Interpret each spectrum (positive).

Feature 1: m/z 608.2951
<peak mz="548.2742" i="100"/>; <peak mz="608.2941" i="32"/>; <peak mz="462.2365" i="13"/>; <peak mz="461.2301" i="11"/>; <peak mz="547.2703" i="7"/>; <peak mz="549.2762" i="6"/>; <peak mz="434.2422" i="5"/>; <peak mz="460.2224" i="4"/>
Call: Best ion formula, uncertain: C36H39N4O5+. The selected precursor is its M+1 isotope peak. tR 355 s.

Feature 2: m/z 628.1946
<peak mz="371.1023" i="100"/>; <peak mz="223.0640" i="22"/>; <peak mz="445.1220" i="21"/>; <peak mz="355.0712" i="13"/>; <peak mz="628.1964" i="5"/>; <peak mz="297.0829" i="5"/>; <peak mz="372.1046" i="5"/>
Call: Reads as siloxane background ion. tR 358 s.

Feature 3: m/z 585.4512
<peak mz="585.4531" i="100"/> <C37H61O5+ precursor>; <peak mz="567.4435" i="15"/>; <peak mz="93.0695" i="11"/> <C7H9+>; <peak mz="307.2293" i="10"/>; <peak mz="333.2416" i="8"/> <C21H33O3+>; <peak mz="335.2602" i="8"/>; <peak mz="493.4053" i="8"/> <C34H53O2+>; <peak mz="135.1152" i="7"/> <C10H15+>; <peak mz="121.1009" i="6"/> <C9H13+>; <peak mz="461.3264" i="6"/> <C28H45O5+>; <peak mz="293.2148" i="6"/>; <peak mz="233.1901" i="5"/> <C16H25O+>; <peak mz="187.1469" i="5"/> <C14H19+>; <peak mz="361.2761" i="5"/>; <peak mz="107.0847" i="4"/> <C8H11+>; <peak mz="133.1011" i="4"/> <C10H13+>; <peak mz="185.1311" i="4"/> <C14H17+>; <peak mz="305.2120" i="4"/> <C19H29O3+>; <peak mz="337.2707" i="4"/> <C21H37O3+>; <peak mz="85.0654" i="4"/> <C5H9O+>; <peak mz="480.3883" i="3"/>; <peak mz="111.0817" i="3"/>; <peak mz="487.3398" i="3"/> <C30H47O5+>; <peak mz="245.2299" i="3"/>; <peak mz="511.4146" i="3"/> <C34H55O3+>; <peak mz="91.0523" i="3"/>; <peak mz="117.0694" i="3"/> <C9H9+>; <peak mz="175.1485" i="3"/> <C13H19+>; <peak mz="449.3282" i="3"/>; <peak mz="401.3097" i="3"/>; <peak mz="147.1139" i="3"/>; <peak mz="515.3749" i="3"/> <C32H51O5+>; <peak mz="157.1214" i="3"/> <C9H17O2+>; <peak mz="261.2215" i="3"/> <C18H29O+>; <peak mz="215.1792" i="2"/> <C16H23+>; <peak mz="217.1591" i="2"/> <C15H21O+>
Call: Best ion formula, uncertain: C37H61O5+. tR 364 s.

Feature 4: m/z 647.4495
<peak mz="647.4522" i="100"/> <C36H64NaO8+ precursor>; <peak mz="335.1844" i="38"/> <C19H27O5+>; <peak mz="391.2101" i="19"/> <C20H32NaO6+>; <peak mz="57.0687" i="5"/> <C4H9+>; <peak mz="85.1005" i="2"/> <C6H13+>; <peak mz="271.1678" i="2"/> <C18H23O2+>; <peak mz="83.0837" i="2"/>; <peak mz="503.2452" i="2"/>; <peak mz="231.1732" i="2"/> <C16H23O+>; <peak mz="71.0846" i="2"/> <C5H11+>; <peak mz="176.1507" i="2"/>; <peak mz="83.0496" i="2"/> <C5H7O+>; <peak mz="107.0850" i="2"/> <C8H11+>; <peak mz="137.0582" i="2"/> <C8H9O2+>
Call: Likely formula C36H64O8 ([M+Na]+, ion C36H64NaO8+). tR 370 s.

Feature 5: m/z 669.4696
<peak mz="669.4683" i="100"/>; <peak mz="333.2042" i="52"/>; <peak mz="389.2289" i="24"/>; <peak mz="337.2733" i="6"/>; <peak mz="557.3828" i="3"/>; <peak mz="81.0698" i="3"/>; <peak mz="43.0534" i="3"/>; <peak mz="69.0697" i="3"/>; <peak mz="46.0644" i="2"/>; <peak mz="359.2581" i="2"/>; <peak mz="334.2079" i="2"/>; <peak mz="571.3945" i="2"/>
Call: Fragments with one fitting formula: 81.0698 C6H9+, 69.0697 C5H9+, 43.0534 C3H7+. tR 372 s.

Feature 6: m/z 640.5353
<peak mz="623.5106" i="100"/> <C34H71O9+>; <peak mz="89.0590" i="64"/>; <peak mz="133.0854" i="56"/>; <peak mz="640.5375" i="50"/> <C34H74NO9+ precursor>; <peak mz="177.1114" i="34"/>; <peak mz="371.2281" i="23"/> <C16H35O9+>; <peak mz="85.1003" i="22"/> <C6H13+>; <peak mz="587.4666" i="20"/>; <peak mz="341.3411" i="18"/> <C22H45O2+>; <peak mz="45.0332" i="17"/> <C2H5O+>; <peak mz="227.1277" i="15"/> <C12H19O4+>; <peak mz="73.0634" i="15"/> <C4H9O+>; <peak mz="99.1159" i="14"/> <C7H15+>; <peak mz="97.1011" i="14"/> <C7H13+>; <peak mz="605.4779" i="13"/>; <peak mz="71.0843" i="13"/> <C5H11+>; <peak mz="117.0896" i="11"/> <C6H13O2+>; <peak mz="141.1641" i="9"/> <C10H21+>; <peak mz="57.0694" i="8"/> <C4H9+>; <peak mz="385.3683" i="7"/>; <peak mz="84.0893" i="6"/>; <peak mz="265.1680" i="6"/>; <peak mz="59.0597" i="6"/>; <peak mz="239.1488" i="6"/> <C10H23O6+>; <peak mz="221.1391" i="6"/>; <peak mz="197.2254" i="6"/> <C14H29+>; <peak mz="349.2301" i="5"/>; <peak mz="239.2339" i="5"/>; <peak mz="489.3944" i="5"/>; <peak mz="169.1950" i="5"/> <C12H25+>; <peak mz="90.0631" i="5"/>; <peak mz="102.0668" i="5"/>; <peak mz="91.0755" i="4"/> <C4H11O2+>; <peak mz="253.2842" i="4"/>; <peak mz="483.3658" i="4"/>; <peak mz="87.0426" i="4"/> <C4H7O2+>
Call: Tentatively CCCCCCCCCCCCCCCCCCOCCOCCOCCOCCOCCOCCOCCOCCO or a related isomer (C34H70O9, [M+NH4]+). Likely class: Organooxygen compounds. tR 373 s.
Candidates for C34H70O9 [M+NH4]+, with the chance of each: CCCCCCCCCCCCCCCCCCOCCOCCOCCOCCOCCOCCOCCOCCO, p=0.43; not listed, p=0.57

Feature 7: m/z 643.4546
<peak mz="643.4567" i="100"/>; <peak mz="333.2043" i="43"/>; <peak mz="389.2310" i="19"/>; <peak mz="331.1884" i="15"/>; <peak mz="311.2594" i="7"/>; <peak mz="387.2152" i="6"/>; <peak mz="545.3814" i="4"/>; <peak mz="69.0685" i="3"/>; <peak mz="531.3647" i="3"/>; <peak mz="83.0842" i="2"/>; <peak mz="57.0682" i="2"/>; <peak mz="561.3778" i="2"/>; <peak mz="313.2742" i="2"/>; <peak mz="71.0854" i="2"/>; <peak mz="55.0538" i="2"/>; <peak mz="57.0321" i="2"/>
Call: Fragments with one fitting formula: 83.0842 C6H11+, 69.0685 C5H9+. tR 374 s.

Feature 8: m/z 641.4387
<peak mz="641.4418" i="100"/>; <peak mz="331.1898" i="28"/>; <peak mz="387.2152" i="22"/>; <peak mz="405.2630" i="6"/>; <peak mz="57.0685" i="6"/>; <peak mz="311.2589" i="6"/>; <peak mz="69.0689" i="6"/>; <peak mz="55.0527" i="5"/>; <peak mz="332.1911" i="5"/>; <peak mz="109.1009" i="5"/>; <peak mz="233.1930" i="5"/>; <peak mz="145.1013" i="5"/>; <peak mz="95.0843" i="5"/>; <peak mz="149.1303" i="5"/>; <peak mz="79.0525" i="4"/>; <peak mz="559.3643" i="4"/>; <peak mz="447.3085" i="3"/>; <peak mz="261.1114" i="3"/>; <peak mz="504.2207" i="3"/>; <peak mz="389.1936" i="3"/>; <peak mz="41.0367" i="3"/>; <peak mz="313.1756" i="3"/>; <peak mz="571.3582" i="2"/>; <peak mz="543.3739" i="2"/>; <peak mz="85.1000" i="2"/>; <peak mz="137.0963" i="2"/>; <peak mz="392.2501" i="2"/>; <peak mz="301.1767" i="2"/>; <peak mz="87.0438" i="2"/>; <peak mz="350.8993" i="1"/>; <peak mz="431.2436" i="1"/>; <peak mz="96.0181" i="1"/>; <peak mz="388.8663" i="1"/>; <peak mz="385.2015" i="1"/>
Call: Fragments with one fitting formula: 145.1013 C11H13+, 137.0963 C9H13O+, 109.1009 C8H13+, 87.0438 C4H7O2+, 85.1000 C6H13+, 69.0689 C5H9+, 57.0685 C4H9+. Tentative formulas, best first: C37H62NaO7+ 0.20. tR 383 s.

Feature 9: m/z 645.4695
<peak mz="645.4688" i="100"/> <C39H65O7+ precursor>; <peak mz="89.0594" i="30"/>; <peak mz="333.2027" i="25"/> <C20H29O4+>; <peak mz="563.3911" i="13"/> <C33H55O7+>; <peak mz="147.0786" i="6"/> <C10H11O+>; <peak mz="211.1311" i="5"/> <C12H19O3+>; <peak mz="81.0674" i="4"/>; <peak mz="391.2421" i="4"/>; <peak mz="334.0872" i="3"/>; <peak mz="534.0005" i="3"/>; <peak mz="377.2083" i="3"/>; <peak mz="642.9606" i="2"/>; <peak mz="334.7228" i="2"/>; <peak mz="89.1025" i="2"/>; <peak mz="641.7573" i="2"/>; <peak mz="335.2162" i="2"/>
Call: Best ion formula, uncertain: C39H65O7+. A better scan would help confirm this. tR 390 s.

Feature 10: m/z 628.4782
<peak mz="325.2368" i="100"/> <C19H33O4+>; <peak mz="611.4474" i="40"/> <C35H63O8+>; <peak mz="593.4411" i="38"/> <C35H61O7+>; <peak mz="628.4765" i="16"/> <C35H66NO8+ precursor>
Call: Best ion formula, uncertain: C35H66NO8+. tR 394 s.

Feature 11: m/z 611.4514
<peak mz="325.2369" i="100"/> <C19H33O4+>; <peak mz="125.0963" i="57"/> <C8H13O+>; <peak mz="207.1720" i="41"/> <C14H23O+>; <peak mz="67.0537" i="40"/> <C5H7+>; <peak mz="93.0696" i="40"/> <C7H9+>; <peak mz="267.0783" i="39"/>; <peak mz="205.1938" i="39"/> <C15H25+>; <peak mz="509.3704" i="34"/>; <peak mz="186.2200" i="27"/>; <peak mz="81.0700" i="24"/> <C6H9+>; <peak mz="57.0700" i="23"/> <C4H9+>; <peak mz="69.0685" i="21"/> <C5H9+>; <peak mz="147.1178" i="21"/>; <peak mz="251.2025" i="18"/>; <peak mz="109.0988" i="16"/>; <peak mz="552.4188" i="16"/>; <peak mz="95.0831" i="13"/>; <peak mz="121.1004" i="11"/> <C9H13+>; <peak mz="93.0879" i="9"/>; <peak mz="572.0330" i="7"/>; <peak mz="135.1201" i="5"/>; <peak mz="325.3201" i="5"/>
Call: Best ion formula, uncertain: C35H63O8+. tR 395 s.
Candidates for C35H62O8 [M+H]+, with the chance of each: CCCCCCCCCCC(O)C1CCC(C(O)CCC(O)C2CCC(CCCCCC(O)CC3=CC(C)OC3=O)O2)O1, p=0.14; annoglaxin, CCCCCCCCCCC(O)CC(O)C1CCC(C(O)CCC(=O)CCCC(O)CCCCCC2=CC(C)OC2=O)O1, p=0.04; not listed, p=0.82

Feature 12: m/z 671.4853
<peak mz="671.4863" i="100"/> <C39H68NaO7+ precursor>; <peak mz="583.3939" i="17"/> <C34H56NaO6+>; <peak mz="653.4744" i="13"/> <C39H66NaO6+>; <peak mz="542.3934" i="11"/> <C32H55NaO5+•>; <peak mz="654.4865" i="6"/>; <peak mz="559.3967" i="5"/>; <peak mz="487.3348" i="5"/> <C28H48NaO5+>; <peak mz="542.4615" i="4"/>; <peak mz="531.3615" i="3"/> <C30H52NaO6+>; <peak mz="623.4750" i="3"/>; <peak mz="543.7155" i="3"/>; <peak mz="604.4757" i="2"/>; <peak mz="502.3662" i="2"/> <C31H50O5+•>; <peak mz="581.0964" i="2"/>; <peak mz="543.5858" i="2"/>; <peak mz="600.3972" i="2"/>; <peak mz="582.3860" i="2"/>; <peak mz="655.2584" i="1"/>; <peak mz="541.5803" i="1"/>; <peak mz="667.6501" i="1"/>; <peak mz="404.2590" i="1"/>; <peak mz="667.2736" i="1"/>; <peak mz="653.5461" i="1"/>; <peak mz="543.1188" i="1"/>; <peak mz="542.5228" i="1"/>; <peak mz="544.4063" i="1"/>; <peak mz="657.3503" i="1"/>
Call: Best ion formula, uncertain: C39H68NaO7+. tR 399 s.

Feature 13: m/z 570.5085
<peak mz="552.4981" i="100"/> <C34H66NO4+>; <peak mz="534.4901" i="24"/>; <peak mz="280.2657" i="16"/>; <peak mz="570.5106" i="15"/> <C34H68NO5+ precursor>; <peak mz="60.0438" i="10"/> <C2H6NO+>; <peak mz="262.2542" i="9"/>; <peak mz="95.0845" i="8"/> <C7H11+>; <peak mz="44.0489" i="7"/> <C2H6N+>; <peak mz="535.4923" i="6"/>; <peak mz="371.1841" i="6"/>; <peak mz="69.0689" i="6"/> <C5H9+>; <peak mz="245.2237" i="5"/> <C18H29+>; <peak mz="298.2664" i="5"/>; <peak mz="243.2084" i="5"/> <C18H27+>; <peak mz="314.2708" i="5"/>; <peak mz="268.2610" i="4"/> <C17H34NO+>; <peak mz="133.0843" i="4"/>
Call: A weak lead: Cer 34:1;O4, C34H67NO5, [M+H]+. tR 404 s.

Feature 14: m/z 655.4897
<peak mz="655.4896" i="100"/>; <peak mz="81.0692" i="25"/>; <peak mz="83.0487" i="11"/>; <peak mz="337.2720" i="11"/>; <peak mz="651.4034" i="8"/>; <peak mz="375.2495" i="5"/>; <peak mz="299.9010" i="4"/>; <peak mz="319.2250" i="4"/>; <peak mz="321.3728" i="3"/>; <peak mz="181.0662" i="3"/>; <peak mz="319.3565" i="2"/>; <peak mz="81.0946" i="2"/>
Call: Fragments with one fitting formula: 81.0692 C6H9+. Tentative formulas, best first: C41H67O6+ 0.11. tR 406 s.

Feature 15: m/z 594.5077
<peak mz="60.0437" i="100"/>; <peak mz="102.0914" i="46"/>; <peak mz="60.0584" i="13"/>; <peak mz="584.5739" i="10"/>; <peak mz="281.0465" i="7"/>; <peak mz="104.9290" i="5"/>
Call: Fragments with one fitting formula: 102.0914 C5H12NO+, 60.0437 C2H6NO+. Tentative formulas, best first: C36H68NO5+ 0.36. tR 408 s.

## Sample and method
Organism: Thapsia garganica
Preparation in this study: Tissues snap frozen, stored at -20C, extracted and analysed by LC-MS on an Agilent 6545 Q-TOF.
Dataset: Thapsia Chemical Defense
Tags: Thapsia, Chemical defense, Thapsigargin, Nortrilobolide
